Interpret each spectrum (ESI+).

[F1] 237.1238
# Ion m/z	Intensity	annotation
77.0409	0.07
86.1016	0.08
93.0701	0.07	C7H9+
103.0548	0.14	C8H7+
104.0544	0.07
116.0715	0.11
120.0803	1.00
121.0808	0.13
170.9748	0.07
175.1153	0.07
Result: Ion C12H17N2O3+, likely [M+H]+ of C12H16N2O3; structure open. (p = 0.82). Elutes at 1.8 min.

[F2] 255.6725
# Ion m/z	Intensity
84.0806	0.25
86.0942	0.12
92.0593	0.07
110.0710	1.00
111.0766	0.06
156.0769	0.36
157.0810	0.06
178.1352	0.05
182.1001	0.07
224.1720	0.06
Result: Not annotated. Elutes at 1.8 min.

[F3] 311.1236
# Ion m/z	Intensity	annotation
84.0426	0.23
91.0571	0.16
119.0485	0.24	C8H7O+
123.0433	0.75	C7H7O2+
130.0542	0.13
136.0742	1.00
147.0448	0.56	C9H7O2+
165.0543	0.49	C9H9O3+
182.0791	0.15
202.0849	0.36	C12H12NO2+
Result: Ion formula C14H19N2O6+; adduct and structure open. Likely class: Carboxylic acids and derivatives. This scan alone may not settle the call. (p = 0.98). Elutes at 1.8 min.

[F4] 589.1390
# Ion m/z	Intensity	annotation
97.0290	0.68	C5H5O2+
98.0301	0.07
112.0495	0.37	C4H6N3O+
152.0564	1.00	C5H6N5O+
153.0568	0.10
181.0484	0.08
226.0813	0.11
309.0381	0.10
478.0948	0.19
479.1009	0.07
Result: Tentatively Nc1ccn(C2OC(COP(=O)(O)OC3C(CO)OC(n4cnc5c(=O)[nH]c(N)nc54)C3O)C(O)C2O)c(=O)n1 or a related isomer (C19H25N8O12P, [M+H]+). (p = 0.52). Elutes at 1.7 min.
Candidates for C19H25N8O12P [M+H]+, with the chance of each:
Nc1ccn(C2OC(COP(=O)(O)OC3C(CO)OC(n4cnc5c(=O)[nH]c(N)nc54)C3O)C(O)C2O)c(=O)n1 (0.14)
N=c1ccn(C2OC(CO)C(O)C2OP(=O)(O)OCC2OC(n3cnc4c(O)nc(=N)[nH]c43)C(O)C2O)c(O)n1 (0.12)
Nc1ccn(C2OC(CO)C(OP(=O)(O)OCC3OC(n4cnc5c(=O)[nH]c(N)nc54)C(O)C3O)C2O)c(=O)n1 (0.06)
other (0.68)

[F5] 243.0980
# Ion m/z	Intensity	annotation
84.0448	0.10	C4H6NO+
99.0419	0.11
108.0413	0.10
110.0241	0.18	C5H4NO2+
117.0575	0.17	C8H7N+•
123.0473	0.09
127.0500	1.00	C5H7N2O2+
128.0502	0.14	C9H6N+
165.1282	0.08
193.0240	0.11
Result: Ion C10H15N2O5+, likely [M+H]+ of C10H14N2O5; structure open. (p = 0.90). Elutes at 1.7 min.
Candidates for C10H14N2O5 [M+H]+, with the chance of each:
Thymidine, Cc1cn(C2CC(O)C(CO)O2)c(=O)[nH]c1=O (0.26)
Cc1cn(CC2COC(CO)O2)c(=O)[nH]c1=O (0.04)
Cc1cn(C2CC(O)C(O)CO2)c(=O)[nH]c1=O (0.03)
other (0.67)

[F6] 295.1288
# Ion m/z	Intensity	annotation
97.0265	0.21
110.0345	0.13
112.0508	0.74
120.0806	0.33
134.0425	0.14
135.0300	0.26
149.0469	0.21	C8H7NO2+•
152.0550	1.00	C4H10NO5+
153.0566	0.12
166.0725	0.87	C8H10N2O2+•
Result: Ion C14H19N2O5+, likely [M+H]+ of C14H18N2O5; structure open. This scan alone may not settle the call. (p = 0.75). Elutes at 1.7 min.

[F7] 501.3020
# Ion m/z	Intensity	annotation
129.1008	0.28
168.1135	0.12	C8H14N3O+
186.1222	0.21
215.1389	1.00	C10H19N2O3+
287.1716	0.33	C12H23N4O4+
288.1738	0.14
298.1754	0.16	C14H24N3O4+
316.1827	0.12	C9H26N5O7+
483.2925	0.14	C22H39N6O6+ (H2O lost)
501.3013	0.61	precursor
Result: Ion C22H41N6O7+, likely [M+H]+ of C22H40N6O7; structure open. This scan alone may not settle the call. (p = 0.71). Elutes at 1.6 min.

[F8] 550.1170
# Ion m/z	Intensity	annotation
97.0292	0.16	C5H5O2+
112.0503	1.00	C4H6N3O+
113.0431	0.05
113.0491	0.04
114.0509	0.03
181.0554	0.03
209.0532	0.03
227.0666	0.20
228.0678	0.04
309.0374	0.04
Result: Tentatively Nc1ccn(C2OC(COP(=O)(O)OC3C(O)C(CO)OC3n3ccc(=O)[nH]c3=O)C(O)C2O)c(=O)n1 or a related isomer (C18H24N5O13P, [M+H]+). (p = 0.52). Elutes at 1.7 min.
Candidates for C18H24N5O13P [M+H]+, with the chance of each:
Nc1ccn(C2OC(CO)C(OP(=O)(O)OCC3OC(n4ccc(=O)[nH]c4=O)C(O)C3O)C2O)c(=O)n1 (0.30)
Nc1ccn(C2OC(COP(=O)(O)OC3C(CO)OC(n4ccc(=O)[nH]c4=O)C3O)C(O)C2O)c(=O)n1 (0.29)
Nc1ccn(C2OC(COP(=O)(O)OC3C(O)C(CO)OC3n3ccc(=O)[nH]c3=O)C(O)C2O)c(=O)n1 (0.05)
other (0.36)

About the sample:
Species: Solanum tuberosum
Mass spectrometer: maXis Impact
Sample metadata: material: potato tuber; method: C18 reversed-phase, positive polarity, maXis Impact; strain: Mountain Rose; flesh color: Red; treatment: Steamed
Dataset: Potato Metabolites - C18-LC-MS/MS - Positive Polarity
Tags: Potato metabolites
